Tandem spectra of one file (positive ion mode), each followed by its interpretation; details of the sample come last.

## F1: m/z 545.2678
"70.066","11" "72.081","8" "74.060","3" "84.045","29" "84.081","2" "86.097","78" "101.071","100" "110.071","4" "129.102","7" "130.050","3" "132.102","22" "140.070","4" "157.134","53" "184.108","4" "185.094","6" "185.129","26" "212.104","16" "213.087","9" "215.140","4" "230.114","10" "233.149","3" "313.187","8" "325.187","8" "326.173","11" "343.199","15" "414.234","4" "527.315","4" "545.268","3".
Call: Low-mass fragments fit 157.134 C8H17N2O+, 101.071 C4H9N2O+, 86.097 C5H12N+, 84.045 C4H6NO+, 72.081 C4H10N+, 70.066 C4H8N+. Formula candidates: C20H41N4O13+ 0.24. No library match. Retention time: 2.6 min.

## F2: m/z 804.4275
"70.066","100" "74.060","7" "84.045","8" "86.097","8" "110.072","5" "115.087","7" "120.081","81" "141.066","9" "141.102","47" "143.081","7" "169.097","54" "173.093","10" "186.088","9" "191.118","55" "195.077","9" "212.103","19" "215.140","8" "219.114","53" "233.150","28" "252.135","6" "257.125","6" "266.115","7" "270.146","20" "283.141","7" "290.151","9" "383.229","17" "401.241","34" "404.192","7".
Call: Tentative composition C37H58N9O11+. This scan alone may not settle the call. Retention time: 2.9 min.

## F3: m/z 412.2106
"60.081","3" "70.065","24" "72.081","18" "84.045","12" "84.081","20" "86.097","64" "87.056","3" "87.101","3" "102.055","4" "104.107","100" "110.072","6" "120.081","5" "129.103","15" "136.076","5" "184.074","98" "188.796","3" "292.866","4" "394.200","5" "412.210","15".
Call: Tentative composition C17H35NO8P+. Retention time: 2.7 min.

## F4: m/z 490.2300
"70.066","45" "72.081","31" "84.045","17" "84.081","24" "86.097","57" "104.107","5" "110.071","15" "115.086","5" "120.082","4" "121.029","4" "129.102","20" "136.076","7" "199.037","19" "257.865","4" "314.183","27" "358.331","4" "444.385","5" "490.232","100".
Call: Tentative composition C26H33N3NaO5+. This ion alone may not settle the call. Retention time: 2.9 min.

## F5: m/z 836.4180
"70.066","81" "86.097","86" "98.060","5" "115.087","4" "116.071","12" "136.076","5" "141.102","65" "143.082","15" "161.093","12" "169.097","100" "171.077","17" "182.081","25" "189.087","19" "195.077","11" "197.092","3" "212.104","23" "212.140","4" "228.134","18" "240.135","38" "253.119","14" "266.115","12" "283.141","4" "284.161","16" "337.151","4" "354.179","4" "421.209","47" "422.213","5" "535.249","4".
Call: Ion C37H58N9O13+, likely [M+H]+ of C37H57N9O13; structure open. Likely class: Carboxylic acids and derivatives. Retention time: 2.7 min.
Structure candidates for C37H57N9O13 [M+H]+, most likely first: CC(C)CC(NC(=O)C(NC(=O)C(N)CO)C(C)O)C(=O)NC(CC(N)=O)C(=O)N1CCCC1C(=O)NC(C)C(=O)NC(C)C(=O)NC(Cc1ccc(O)cc1)C(=O)O (in silico) 17% | something else 83%

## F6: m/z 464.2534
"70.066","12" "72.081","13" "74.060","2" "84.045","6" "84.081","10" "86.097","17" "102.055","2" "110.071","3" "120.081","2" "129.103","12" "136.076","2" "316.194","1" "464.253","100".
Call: Ion C25H35N3NaO4+, likely [M+Na]+ of C25H35N3O4; structure open. Likely class: Phenols. This ion alone may not settle the call. Retention time: 2.7 min.

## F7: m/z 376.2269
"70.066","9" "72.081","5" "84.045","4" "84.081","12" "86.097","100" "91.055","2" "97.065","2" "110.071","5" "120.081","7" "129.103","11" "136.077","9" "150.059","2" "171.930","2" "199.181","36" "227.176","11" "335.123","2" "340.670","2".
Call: Tentatively Leu-Ile-Met, CCC(C)C(NC(=O)C(N)CC(C)C)C(=O)NC(CCSC)C(=O)O or a related isomer (C17H33N3O4S, [M+H]+). Retention time: 2.6 min.

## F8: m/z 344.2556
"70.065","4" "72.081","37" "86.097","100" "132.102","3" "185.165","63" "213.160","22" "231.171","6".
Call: Tentatively Val-Leu-Ile, CCC(C)C(NC(=O)C(CC(C)C)NC(=O)C(N)C(C)C)C(=O)O or a related isomer (C17H33N3O4, [M+H]+). Likely class: Polypeptides. Retention time: 2.9 min.
Structure candidates for C17H33N3O4 [M+H]+, most likely first: Val-Ile-Ile, CCC(C)C(NC(=O)C(NC(=O)C(N)C(C)C)C(C)CC)C(=O)O 6% | Val-Ile-Leu, CCC(C)C(NC(=O)C(N)C(C)C)C(=O)NC(CC(C)C)C(=O)O 4% | Val-Leu-Ile, CCC(C)C(NC(=O)C(CC(C)C)NC(=O)C(N)C(C)C)C(=O)O 3% | something else 87%

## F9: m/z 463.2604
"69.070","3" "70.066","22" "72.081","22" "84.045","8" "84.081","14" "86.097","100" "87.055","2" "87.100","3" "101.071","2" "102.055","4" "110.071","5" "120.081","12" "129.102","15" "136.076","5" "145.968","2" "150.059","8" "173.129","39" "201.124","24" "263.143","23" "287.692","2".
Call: Ion C20H39N4O6S+, likely [M+H]+ of C20H38N4O6S; structure open. Retention time: 2.9 min.

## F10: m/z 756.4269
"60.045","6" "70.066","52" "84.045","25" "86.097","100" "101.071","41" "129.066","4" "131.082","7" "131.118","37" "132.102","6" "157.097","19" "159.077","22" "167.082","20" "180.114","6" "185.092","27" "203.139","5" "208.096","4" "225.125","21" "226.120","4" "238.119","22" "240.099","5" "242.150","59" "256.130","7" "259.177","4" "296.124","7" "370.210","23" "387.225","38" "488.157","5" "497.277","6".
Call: Ion C33H58N9O11+, likely [M+H]+ of C33H57N9O11; structure open. Likely class: Polypeptides. Retention time: 2.6 min.

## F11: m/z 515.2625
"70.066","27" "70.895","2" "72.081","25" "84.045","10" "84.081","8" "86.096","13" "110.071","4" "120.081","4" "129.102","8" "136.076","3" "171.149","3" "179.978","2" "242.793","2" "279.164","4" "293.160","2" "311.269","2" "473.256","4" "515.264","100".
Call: Ion C28H36N4NaO4+, likely [M+Na]+ of C28H36N4O4; structure open. This ion alone may not settle the call. Retention time: 2.6 min.

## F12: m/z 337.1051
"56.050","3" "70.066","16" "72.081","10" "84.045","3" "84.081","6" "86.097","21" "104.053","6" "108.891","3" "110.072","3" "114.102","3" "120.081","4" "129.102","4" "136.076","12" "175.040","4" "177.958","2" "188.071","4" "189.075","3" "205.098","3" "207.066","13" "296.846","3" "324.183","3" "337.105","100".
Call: Low-mass fragments fit 120.081 C8H10N+, 114.102 C5H12N3+, 86.097 C5H12N+, 84.081 C5H10N+, 84.045 C4H6NO+, 72.081 C4H10N+, 70.066 C4H8N+, 56.050 C3H6N+. Formula candidates: C16H13N6O3+ 0.09. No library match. Retention time: 2.6 min.

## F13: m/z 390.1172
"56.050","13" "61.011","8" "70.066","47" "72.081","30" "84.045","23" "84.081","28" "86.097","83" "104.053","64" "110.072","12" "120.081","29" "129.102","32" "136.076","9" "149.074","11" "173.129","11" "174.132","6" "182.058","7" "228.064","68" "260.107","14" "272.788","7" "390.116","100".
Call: Losses from the precursor: C6H10O5 to 228.064. Low-mass fragments fit 120.081 C8H10N+, 110.072 C5H8N3+, 86.097 C5H12N+, 84.081 C5H10N+, 84.045 C4H6NO+, 72.081 C4H10N+, 70.066 C4H8N+, 56.050 C3H6N+. No confident formula. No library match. Retention time: 2.5 min.

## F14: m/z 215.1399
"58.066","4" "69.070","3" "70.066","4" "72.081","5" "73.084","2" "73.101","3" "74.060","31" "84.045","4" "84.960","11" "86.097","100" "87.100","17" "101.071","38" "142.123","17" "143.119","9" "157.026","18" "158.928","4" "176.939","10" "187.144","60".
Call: Losses from the precursor: CO to 187.144, C5H7NO3 to 86.097. Ion C10H19N2O3+, likely [M+H]+ of C10H18N2O3; structure open. Retention time: 2.8 min.
Structure candidates, most likely first: Thr-Ile, CCC(C)C(NC(=O)C(N)C(C)O)C(=O)O as [M+H-H2O]+ 13% | CC(C)CC1NC(=O)C(C(C)O)NC1=O as [M+H]+ 9% | 3-butan-2-yl-6-(1-hydroxyethyl)piperazine-2,5-dione, CCC(C)C1NC(=O)C(C(C)O)NC1=O as [M+H]+ (in silico) 7% | something else 71%

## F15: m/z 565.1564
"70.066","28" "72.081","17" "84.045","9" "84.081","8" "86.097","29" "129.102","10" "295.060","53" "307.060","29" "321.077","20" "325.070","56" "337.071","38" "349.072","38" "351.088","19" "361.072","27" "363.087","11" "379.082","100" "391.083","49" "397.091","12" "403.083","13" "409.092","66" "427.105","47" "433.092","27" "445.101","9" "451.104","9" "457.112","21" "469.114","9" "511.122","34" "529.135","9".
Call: Low-mass fragments fit 86.097 C5H12N+, 84.081 C5H10N+, 84.045 C4H6NO+, 72.081 C4H10N+, 70.066 C4H8N+. No confident formula. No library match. Retention time: 2.6 min.

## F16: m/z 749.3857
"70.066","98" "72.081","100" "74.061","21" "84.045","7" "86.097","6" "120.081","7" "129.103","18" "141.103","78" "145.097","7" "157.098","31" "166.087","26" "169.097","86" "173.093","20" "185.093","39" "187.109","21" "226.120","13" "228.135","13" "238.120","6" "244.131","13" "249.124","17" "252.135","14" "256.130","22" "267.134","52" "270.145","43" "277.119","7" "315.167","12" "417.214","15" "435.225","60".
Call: Ion C34H53N8O11+, likely [M+H]+ of C34H52N8O11; structure open. Likely class: Polypeptides. Retention time: 2.9 min.

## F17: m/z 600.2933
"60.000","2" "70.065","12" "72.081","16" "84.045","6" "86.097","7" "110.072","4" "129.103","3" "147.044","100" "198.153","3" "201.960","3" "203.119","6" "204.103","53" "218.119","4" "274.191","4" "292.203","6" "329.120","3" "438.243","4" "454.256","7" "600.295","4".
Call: Tentative composition C31H42N3O9+. Retention time: 2.5 min.

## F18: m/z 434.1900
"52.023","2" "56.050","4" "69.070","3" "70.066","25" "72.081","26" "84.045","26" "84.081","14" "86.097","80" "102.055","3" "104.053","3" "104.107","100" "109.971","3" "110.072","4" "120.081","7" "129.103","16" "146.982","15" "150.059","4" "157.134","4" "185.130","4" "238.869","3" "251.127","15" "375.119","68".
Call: Tentatively the lipid LPC 9:1;O (C17H34NO8P, [M+Na]+). Retention time: 2.7 min.

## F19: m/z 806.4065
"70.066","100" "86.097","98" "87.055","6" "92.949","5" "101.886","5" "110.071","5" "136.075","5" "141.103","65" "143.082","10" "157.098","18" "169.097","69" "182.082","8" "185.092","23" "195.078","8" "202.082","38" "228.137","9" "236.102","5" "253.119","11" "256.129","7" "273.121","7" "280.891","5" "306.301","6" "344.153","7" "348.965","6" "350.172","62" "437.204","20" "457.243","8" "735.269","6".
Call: Tentative composition C36H56N9O12+. Retention time: 2.6 min.

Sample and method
Organism or sample type: Mus musculus
Mass spectrometer: Q Exactive
This injection: method: reverse phase C18, positive ESI, Q Exactive; material: stomach; extract: methanol-water (1:1)
Dataset: ABX 3D Mouse Plates 1-16
